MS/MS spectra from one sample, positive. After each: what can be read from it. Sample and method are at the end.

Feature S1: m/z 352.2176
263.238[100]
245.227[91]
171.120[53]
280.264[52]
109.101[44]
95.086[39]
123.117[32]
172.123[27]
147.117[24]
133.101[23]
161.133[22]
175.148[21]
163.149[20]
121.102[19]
Fragments with one fitting formula: 163.149 C12H19+, 161.133 C12H17+, 147.117 C11H15+, 133.101 C10H13+, 123.117 C9H15+, 121.102 C9H13+, 109.101 C8H13+, 95.086 C7H11+. No confident formula. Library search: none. Eluted at 9.0 min.

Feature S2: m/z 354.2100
295.195[100]
263.238[66] (C18H31O+ (CHNO2S lost))
245.227[51] (C18H29+)
280.265[44]
313.206[29]
144.077[20]
109.102[14] (C8H13+)
294.211[14]
95.086[13] (C7H11+)
179.180[11] (C13H23+)
123.117[11] (C9H15+)
98.975[11]
312.222[9]
165.165[9] (C12H21+)
Ion C19H32NO3S+, likely [M+H]+ of C19H31NO3S; structure open. Confidence 0.72. Eluted at 9.0 min.

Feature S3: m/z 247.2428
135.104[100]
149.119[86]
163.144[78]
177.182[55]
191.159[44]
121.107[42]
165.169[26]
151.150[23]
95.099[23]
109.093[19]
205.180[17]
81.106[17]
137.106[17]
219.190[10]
Composition C18H31+; not identified further. This scan alone may not settle the call. Some main peaks are unassigned, so the spectrum may be mixed. Eluted at 9.5 min.

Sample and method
Mass spectrometer: LTQ Velos ETD
Run type: pooled QC
Method: LC-MS/MS lipidomics, positive mode
Study: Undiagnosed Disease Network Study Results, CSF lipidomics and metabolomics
